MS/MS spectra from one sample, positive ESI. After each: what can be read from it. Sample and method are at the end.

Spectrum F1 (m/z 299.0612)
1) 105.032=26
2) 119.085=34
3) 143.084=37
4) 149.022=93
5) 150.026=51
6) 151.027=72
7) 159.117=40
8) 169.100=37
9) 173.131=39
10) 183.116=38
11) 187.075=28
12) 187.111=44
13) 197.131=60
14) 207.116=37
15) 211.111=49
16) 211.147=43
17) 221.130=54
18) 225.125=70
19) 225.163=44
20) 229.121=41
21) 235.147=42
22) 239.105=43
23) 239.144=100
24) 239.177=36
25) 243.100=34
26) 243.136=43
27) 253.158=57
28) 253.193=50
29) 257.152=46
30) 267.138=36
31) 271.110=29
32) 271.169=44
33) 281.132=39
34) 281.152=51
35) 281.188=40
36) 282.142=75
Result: Not annotated. Observed at 17.4 min.

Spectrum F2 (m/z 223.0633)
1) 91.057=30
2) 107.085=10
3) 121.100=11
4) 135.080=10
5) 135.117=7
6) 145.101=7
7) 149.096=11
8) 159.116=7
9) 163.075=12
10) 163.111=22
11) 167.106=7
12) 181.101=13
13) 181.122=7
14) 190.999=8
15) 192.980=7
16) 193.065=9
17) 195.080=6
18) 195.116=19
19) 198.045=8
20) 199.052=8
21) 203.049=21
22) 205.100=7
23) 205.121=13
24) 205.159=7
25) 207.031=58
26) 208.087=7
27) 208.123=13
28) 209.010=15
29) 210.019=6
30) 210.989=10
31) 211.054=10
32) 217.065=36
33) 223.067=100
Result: Fragments with one fitting formula: 135.080 C9H11O+, 107.085 C8H11+. Observed at 17.4 min.

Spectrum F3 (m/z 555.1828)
1) 70.912=3
2) 81.070=3 = C6H9+
3) 88.053=3
4) 89.090=3
5) 105.070=5 = C8H9+
6) 113.059=5 = C6H9O2+
7) 137.059=3 = C8H9O2+
8) 149.023=9 = C8H5O3+
9) 149.097=4 = C10H13O+
10) 171.005=14
11) 193.049=4 = C10H9O4+
12) 213.128=4 = C15H17O+
13) 217.086=7 = C13H13O3+
14) 227.265=4
15) 233.873=3
16) 257.078=18 = C13H14NaO4+
17) 261.112=6 = C15H17O4+
18) 301.179=5 = C19H25O3+
19) 311.764=4
20) 321.096=6 = C16H17O7+
21) 389.158=4
22) 391.170=4
23) 423.107=4
24) 443.243=4
25) 523.155=42 = C26H28NaO10+ (loss of CH4O)
26) 535.377=3
27) 555.183=100 = precursor
Result: Likely formula C27H32O11 ([M+Na]+, ion C27H32NaO11+). (p = 0.86). Observed at 17.4 min.

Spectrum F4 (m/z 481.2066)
1) 59.049=3
2) 69.070=12 = C5H9+
3) 109.100=4
4) 113.023=32 = C5H5O3+
5) 133.100=3
6) 149.023=36 = C8H5O3+
7) 163.039=100 = C9H7O3+
8) 171.065=17 = C8H11O4+
9) 181.049=16 = C9H9O4+
10) 189.054=45 = C11H9O3+
11) 199.096=8 = C10H15O4+
12) 207.065=16 = C11H11O4+
13) 217.085=6 = C13H13O3+
14) 221.079=3
15) 249.111=14 = C14H17O4+
16) 253.106=38 = C13H17O5+
17) 275.128=4 = C16H19O4+
18) 293.138=36 = C16H21O5+
19) 339.159=3
20) 405.154=16 = C21H25O8+ (loss of C3H8O2)
Result: Likely formula C24H32O10 ([M+H]+, ion C24H33O10+). (p = 0.73). Observed at 17.5 min.

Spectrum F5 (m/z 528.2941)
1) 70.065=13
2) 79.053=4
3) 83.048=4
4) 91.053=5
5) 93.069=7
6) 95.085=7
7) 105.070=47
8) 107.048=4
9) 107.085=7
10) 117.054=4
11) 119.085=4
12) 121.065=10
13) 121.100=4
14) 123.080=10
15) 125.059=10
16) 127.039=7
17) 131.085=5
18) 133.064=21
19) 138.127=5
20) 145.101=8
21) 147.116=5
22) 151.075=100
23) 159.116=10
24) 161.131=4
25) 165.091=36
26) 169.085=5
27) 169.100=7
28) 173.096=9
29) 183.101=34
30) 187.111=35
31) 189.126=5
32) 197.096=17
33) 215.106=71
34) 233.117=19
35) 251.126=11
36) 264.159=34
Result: Tentative formulas, best first: C30H42NO7+ 0.67. If C30H42NO7+: assigned ions: 264.159 C15H22NO3+, 233.117 C14H17O3+, 215.106 C14H15O2+, 197.096 C14H13O+, 187.111 C13H15O+, 183.101 C10H15O3+, 173.096 C12H13O+, 169.100 C13H13+, 169.085 C9H13O3+, 165.091 C10H13O2+, 159.116 C12H15+, 151.075 C9H11O2+, 147.116 C11H15+, 145.101 C11H13+, 138.127 C9H16N+, 133.064 C9H9O+, 131.085 C10H11+, 127.039 C6H7O3+, 125.059 C7H9O2+, 123.080 C8H11O+, 121.100 C9H13+, 121.065 C8H9O+, 117.054 C5H9O3+, 107.085 C8H11+, 107.048 C7H7O+, 105.070 C8H9+, 95.085 C7H11+, 93.069 C7H9+, 91.053 C7H7+, 83.048 C5H7O+, 79.053 C6H7+, 70.065 C4H8N+. Observed at 17.5 min.

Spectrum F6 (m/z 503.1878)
1) 69.070=3 = C5H9+
2) 89.031=1
3) 89.060=3 = C4H9O2+
4) 94.101=1
5) 95.085=2 = C7H11+
6) 107.085=2 = C8H11+
7) 113.023=2 = C5H5O3+
8) 121.101=1 = C9H13+
9) 125.096=2 = C8H13O+
10) 127.856=2
11) 135.081=2 = C9H11O+
12) 139.073=6 = C6H12NaO2+
13) 145.102=2 = C11H13+
14) 149.023=2 = C8H5O3+
15) 159.117=2 = C12H15+
16) 171.117=2 = C13H15+
17) 188.944=1
18) 192.122=2
19) 199.097=5
20) 203.107=2 = C13H15O2+
21) 225.125=1 = C14H18NaO+
22) 233.081=2 = C13H13O4+
23) 241.121=2 = C16H17O2+
24) 250.208=1
25) 272.138=2
26) 305.100=2
27) 313.274=2
28) 351.182=2
29) 373.163=4 = C21H25O6+
30) 387.105=25 = C18H20NaO8+
31) 388.108=3
32) 405.116=3 = C18H22NaO9+ (loss of C6H10O)
33) 430.286=2
34) 482.133=2
35) 503.187=100 = precursor
Result: Likely formula C24H32O10 ([M+Na]+, ion C24H32NaO10+). Class: Benzene and substituted derivatives. (p = 0.87). Observed at 17.6 min.

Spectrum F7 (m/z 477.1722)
1) 73.064=5 = C4H9O+
2) 109.100=3
3) 119.084=3
4) 135.079=4 = C9H11O+
5) 147.116=4 = C11H15+
6) 167.067=7 = C7H12NaO3+
7) 169.100=3
8) 171.115=4
9) 175.110=3
10) 189.125=4 = C11H18NaO+
11) 215.140=4
12) 271.072=14
13) 333.094=100 = C15H18NaO7+
14) 477.172=45 = precursor
Result: Ion formula probably C22H30NaO10+. (p = 0.64). Observed at 17.6 min.

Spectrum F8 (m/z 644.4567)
1) 59.049=6 = C3H7O+
2) 73.065=98 = C4H9O+
3) 87.044=17 = C4H7O2+
4) 145.086=100 = C7H13O3+
5) 311.136=3
6) 312.140=3
Result: Likely formula C31H62O12 ([M+NH4]+, ion C31H66NO12+). (p = 0.74). Observed at 17.8 min.

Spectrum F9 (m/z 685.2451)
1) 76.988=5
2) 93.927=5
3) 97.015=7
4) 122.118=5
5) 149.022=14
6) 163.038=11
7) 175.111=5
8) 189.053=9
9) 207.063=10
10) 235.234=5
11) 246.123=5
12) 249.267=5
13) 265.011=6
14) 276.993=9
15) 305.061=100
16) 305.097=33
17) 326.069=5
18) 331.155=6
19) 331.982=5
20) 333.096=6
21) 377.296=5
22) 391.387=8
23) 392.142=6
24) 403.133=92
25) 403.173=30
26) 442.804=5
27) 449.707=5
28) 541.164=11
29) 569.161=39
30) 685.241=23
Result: Ion formula C33H42NaO14+; adduct and structure open. This ion alone may not settle the call. Observed at 18.0 min.

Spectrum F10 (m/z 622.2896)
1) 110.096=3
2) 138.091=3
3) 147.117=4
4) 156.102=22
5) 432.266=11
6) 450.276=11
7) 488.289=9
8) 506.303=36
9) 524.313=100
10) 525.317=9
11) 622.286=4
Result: Losses from the precursor: H3PO4 to 524.313. Fragments with one fitting formula: 156.102 C8H14NO2+. Tentative formulas, best first: C33H46NNaO7P+ 0.09. Observed at 18.1 min.

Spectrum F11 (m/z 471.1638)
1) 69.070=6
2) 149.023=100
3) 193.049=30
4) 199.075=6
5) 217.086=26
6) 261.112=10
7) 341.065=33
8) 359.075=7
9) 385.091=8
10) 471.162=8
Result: Tentative formulas, best first: C25H27O9+ 0.85; C17H31N2O11S+ 0.12. If C25H27O9+: assigned ions: 385.091 C20H17O8+, 359.075 C18H15O8+, 341.065 C18H13O7+, 261.112 C15H17O4+, 217.086 C13H13O3+, 199.075 C13H11O2+, 193.049 C10H9O4+, 149.023 C8H5O3+, 69.070 C5H9+. Observed at 18.2 min.

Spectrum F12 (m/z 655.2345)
1) 149.023=15 = C8H5O3+
2) 163.037=4
3) 207.064=8
4) 305.063=89 = C13H14NaO7+
5) 325.660=3
6) 351.178=6
7) 375.142=4 = C20H23O7+
8) 403.135=100 = C19H24NaO8+
9) 404.137=9
10) 511.154=7
11) 539.151=8 = C26H28NaO11+
12) 569.162=5 = C27H30NaO12+ (loss of C5H10O)
13) 652.634=3
14) 655.234=61 = precursor
Result: Ion formula probably C32H40NaO13+. (p = 0.69). Observed at 18.3 min.

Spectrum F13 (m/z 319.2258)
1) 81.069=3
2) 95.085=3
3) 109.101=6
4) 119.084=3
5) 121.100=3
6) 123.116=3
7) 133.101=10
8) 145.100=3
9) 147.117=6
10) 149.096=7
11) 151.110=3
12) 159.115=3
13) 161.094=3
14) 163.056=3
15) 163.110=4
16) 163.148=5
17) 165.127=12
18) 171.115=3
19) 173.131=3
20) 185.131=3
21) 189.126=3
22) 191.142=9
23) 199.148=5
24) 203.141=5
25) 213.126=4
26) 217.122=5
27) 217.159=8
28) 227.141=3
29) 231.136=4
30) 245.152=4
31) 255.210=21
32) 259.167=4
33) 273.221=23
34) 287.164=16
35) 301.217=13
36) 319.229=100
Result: Losses from the precursor: CH2O2 to 273.221, CH2O2 + H2O to 255.210. Fragments with one fitting formula: 165.127 C11H17O+, 163.148 C12H19+, 149.096 C10H13O+, 147.117 C11H15+, 133.101 C10H13+, 109.101 C8H13+. Observed at 18.3 min.

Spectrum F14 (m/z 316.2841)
1) 70.065=7 = C4H8N+
2) 88.075=56 = C4H10NO+
3) 106.086=100 = C4H12NO2+
4) 107.089=3
5) 255.231=44 = C16H31O2+ (loss of C2H7NO)
6) 256.235=6
7) 298.274=5 = C18H36NO2+ (loss of H2O)
Result: Likely N,N-bis(2-hydroxyethyl)tetradecanamide, CCCCCCCCCCCCCC(=O)N(CCO)CCO or a close isomer (C18H37NO3, [M+H]+). Class: Fatty Acyls. (p = 0.73). Observed at 18.5 min.
Possible structures for C18H37NO3 [M+H]+ (probability): N,N-bis(2-hydroxyethyl)tetradecanamide, CCCCCCCCCCCCCC(=O)N(CCO)CCO, p=73%; other, p=27%

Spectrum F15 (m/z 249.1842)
1) 137.060=7 = C8H9O2+
2) 193.122=80 = C12H17O2+ (loss of C4H8)
3) 249.184=100 = precursor
Result: Likely 3',5'-Bis(tert-butyl)-4'-hydroxyacetophenone, CC(=O)c1cc(C(C)(C)C)c(O)c(C(C)(C)C)c1 (C16H24O2, [M+H]+). (p = 0.84). Observed at 18.5 min.
Possible structures for C16H24O2 [M+H]+ (probability): 3',5'-Bis(tert-butyl)-4'-hydroxyacetophenone, CC(=O)c1cc(C(C)(C)C)c(O)c(C(C)(C)C)c1, p=84%; 1-(3,5-dibutyl-4-hydroxyphenyl)ethanone, CCCCc1cc(C(C)=O)cc(CCCC)c1O, p=4%; other, p=12%

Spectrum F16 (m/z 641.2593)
1) 451.248=3
2) 464.258=4 = C32H34NO2+
3) 477.227=3
4) 481.221=4
5) 483.201=8
6) 492.255=4
7) 495.239=23 = C30H31N4O3+
8) 496.244=16
9) 509.212=46
10) 510.220=11
11) 510.262=10
12) 519.237=10
13) 520.245=14
14) 521.212=12
15) 522.220=6
16) 525.212=15 = C30H29N4O5+
17) 526.214=4
18) 537.247=6
19) 539.226=5 = C31H31N4O5+
20) 542.250=4
21) 554.251=100
22) 555.255=36
23) 556.259=3
24) 569.276=6 = C33H37N4O5+ (loss of C2O3)
25) 581.238=10 = C33H33N4O6+ (loss of C2H4O2)
26) 582.243=4
27) 597.270=3
Result: Likely formula C35H36N4O8 ([M+H]+, ion C35H37N4O8+). A better scan would help confirm this. (p = 0.71). Observed at 18.6 min.

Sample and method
Source given for the study: environmental samples
Instrument: Q Exactive
Preparation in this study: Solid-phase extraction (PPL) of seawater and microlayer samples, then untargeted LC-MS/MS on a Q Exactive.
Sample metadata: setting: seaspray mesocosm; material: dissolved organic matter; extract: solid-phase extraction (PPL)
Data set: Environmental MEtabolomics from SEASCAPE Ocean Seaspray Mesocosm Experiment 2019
